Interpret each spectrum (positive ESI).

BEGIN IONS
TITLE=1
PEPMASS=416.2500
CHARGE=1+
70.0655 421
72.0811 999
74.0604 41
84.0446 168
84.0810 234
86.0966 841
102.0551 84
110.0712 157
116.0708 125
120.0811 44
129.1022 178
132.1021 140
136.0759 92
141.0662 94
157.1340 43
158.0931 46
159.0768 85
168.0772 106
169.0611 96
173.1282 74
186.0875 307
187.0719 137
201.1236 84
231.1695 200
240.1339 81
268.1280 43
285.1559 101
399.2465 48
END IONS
Likely formula C18H33N5O6 ([M+H]+, ion C18H34N5O6+). Estimated probability 0.85. Eluted at 114 s.
Peak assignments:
- 70.0655: C4H8N+
- 72.0811: C4H10N+
- 74.0604: C3H8NO+
- 84.0446: C4H6NO+
- 84.0810: C5H10N+
- 86.0966: C5H12N+
- 102.0551: C4H8NO2+
- 110.0712: C5H8N3+
- 116.0708: C5H10NO2+
- 120.0811: C8H10N+
- 129.1022: C6H13N2O+
- 132.1021: C6H14NO2+
- 136.0759: C8H10NO+
- 141.0662: C6H9N2O2+
- 157.1340: C8H17N2O+
- 158.0931: C6H12N3O2+
- 159.0768: C6H11N2O3+
- 168.0772: C7H10N3O2+
- 169.0611: C7H9N2O3+
- 173.1282: C8H17N2O2+
- 186.0875: C7H12N3O3+
- 187.0719: C7H11N2O4+
- 201.1236: C9H17N2O3+
- 231.1695: C11H23N2O3+
- 240.1339: C11H18N3O3+
- 268.1280: C12H18N3O4+
- 285.1559: C12H21N4O4+

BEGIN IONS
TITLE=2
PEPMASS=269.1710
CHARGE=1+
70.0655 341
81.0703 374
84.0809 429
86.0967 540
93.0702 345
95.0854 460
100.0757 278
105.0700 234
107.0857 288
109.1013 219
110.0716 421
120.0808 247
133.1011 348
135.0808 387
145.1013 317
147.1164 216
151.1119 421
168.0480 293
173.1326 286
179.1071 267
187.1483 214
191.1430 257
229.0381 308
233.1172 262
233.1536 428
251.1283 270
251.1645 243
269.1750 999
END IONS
Low-mass fragments fit 86.0967 C5H12N+. Eluted at 119 s.

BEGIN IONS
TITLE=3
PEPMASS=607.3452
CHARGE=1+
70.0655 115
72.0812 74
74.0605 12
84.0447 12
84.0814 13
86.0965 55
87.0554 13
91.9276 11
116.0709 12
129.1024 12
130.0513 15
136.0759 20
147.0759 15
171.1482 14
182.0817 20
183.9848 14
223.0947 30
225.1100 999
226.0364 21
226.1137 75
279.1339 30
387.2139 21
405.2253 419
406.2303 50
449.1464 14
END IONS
Low-mass fragments fit 86.0965 C5H12N+, 72.0812 C4H10N+, 70.0655 C4H8N+. Eluted at 120 s.

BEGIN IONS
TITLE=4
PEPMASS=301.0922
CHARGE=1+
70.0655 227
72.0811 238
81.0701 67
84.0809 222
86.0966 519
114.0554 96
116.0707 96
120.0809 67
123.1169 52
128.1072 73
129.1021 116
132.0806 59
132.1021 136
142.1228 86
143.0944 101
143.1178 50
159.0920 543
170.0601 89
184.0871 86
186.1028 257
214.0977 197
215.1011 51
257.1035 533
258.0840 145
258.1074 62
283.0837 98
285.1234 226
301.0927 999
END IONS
Tentative formulas, best first: C14H13N4O4+ (score 0.09, explains 79%). Neutral losses: CO2 to 257.1035. Low-mass fragments fit 132.0806 C9H10N+, 120.0809 C8H10N+, 116.0707 C5H10NO2+, 114.0554 C5H8NO2+, 86.0966 C5H12N+, 84.0809 C5H10N+, 81.0701 C6H9+, 72.0811 C4H10N+, 70.0655 C4H8N+. Eluted at 123 s.

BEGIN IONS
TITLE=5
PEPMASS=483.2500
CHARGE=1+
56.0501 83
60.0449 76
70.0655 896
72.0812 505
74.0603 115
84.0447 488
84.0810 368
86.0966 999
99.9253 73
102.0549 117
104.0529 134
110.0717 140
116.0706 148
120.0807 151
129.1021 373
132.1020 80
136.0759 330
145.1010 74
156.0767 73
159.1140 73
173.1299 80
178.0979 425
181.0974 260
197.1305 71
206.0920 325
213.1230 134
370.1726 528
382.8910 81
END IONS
Low-mass fragments fit 145.1010 C11H13+, 120.0807 C8H10N+, 116.0706 C5H10NO2+, 102.0549 C4H8NO2+, 86.0966 C5H12N+, 84.0810 C5H10N+, 84.0447 C4H6NO+, 74.0603 C3H8NO+, 72.0812 C4H10N+, 70.0655 C4H8N+, 60.0449 C2H6NO+, 56.0501 C3H6N+. Eluted at 130 s.

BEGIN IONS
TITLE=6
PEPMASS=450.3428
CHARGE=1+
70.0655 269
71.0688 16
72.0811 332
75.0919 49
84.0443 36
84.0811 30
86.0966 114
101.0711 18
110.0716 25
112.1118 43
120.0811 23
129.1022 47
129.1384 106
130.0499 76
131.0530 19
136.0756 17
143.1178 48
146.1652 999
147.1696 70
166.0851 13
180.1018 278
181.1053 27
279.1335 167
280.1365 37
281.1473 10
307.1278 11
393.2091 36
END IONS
Low-mass fragments fit 146.1652 C7H20N3+, 130.0499 C5H8NO3+, 129.1384 C7H17N2+, 86.0966 C5H12N+, 72.0811 C4H10N+, 70.0655 C4H8N+. Eluted at 130 s.

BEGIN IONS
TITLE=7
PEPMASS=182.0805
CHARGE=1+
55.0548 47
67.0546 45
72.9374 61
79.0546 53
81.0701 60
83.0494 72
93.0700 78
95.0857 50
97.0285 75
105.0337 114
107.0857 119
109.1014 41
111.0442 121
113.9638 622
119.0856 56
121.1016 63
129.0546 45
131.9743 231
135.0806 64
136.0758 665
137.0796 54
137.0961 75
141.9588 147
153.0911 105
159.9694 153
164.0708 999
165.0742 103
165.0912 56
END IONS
Likely formula C9H11NO3 ([M+H]+, ion C9H12NO3+). Estimated probability 0.87. Eluted at 143 s.
Peak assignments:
- 55.0548: C4H7+
- 67.0546: C5H7+
- 79.0546: C6H7+
- 81.0701: C6H9+
- 83.0494: C5H7O+ loss of C4H5NO2
- 93.0700: C7H9+ loss of C2H3NO3
- 95.0857: C7H11+ loss of C2HNO3
- 97.0285: C5H5O2+ loss of C4H7NO
- 105.0337: C7H5O+ loss of C2H7NO2
- 107.0857: C8H11+ loss of CHNO3
- 111.0442: C6H7O2+ loss of C3H5NO
- 129.0546: C6H9O3+ loss of C3H3N
- 136.0758: C8H10NO+ loss of CH2O2
- 164.0708: C9H10NO2+ loss of H2O

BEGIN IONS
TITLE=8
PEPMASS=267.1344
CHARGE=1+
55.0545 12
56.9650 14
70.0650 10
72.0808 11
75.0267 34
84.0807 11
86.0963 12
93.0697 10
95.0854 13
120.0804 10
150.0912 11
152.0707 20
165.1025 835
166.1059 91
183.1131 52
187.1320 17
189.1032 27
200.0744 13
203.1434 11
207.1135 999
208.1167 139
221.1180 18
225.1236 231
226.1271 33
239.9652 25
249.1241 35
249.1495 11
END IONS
Likely formula C13H18N2O4 ([M+H]+, ion C13H19N2O4+). Estimated probability 0.89. Eluted at 143 s.
Peak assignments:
- 165.1025: C9H13N2O+
- 183.1131: C9H15N2O2+ loss of C4H4O2
- 207.1135: C11H15N2O2+ loss of C2H4O2
- 225.1236: C11H17N2O3+ loss of C2H2O

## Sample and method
Organism or sample type: Rattus norvegicus
MS platform: Q Exactive
Sample metadata: material: feces
Study: ONR RatStudy
Accession: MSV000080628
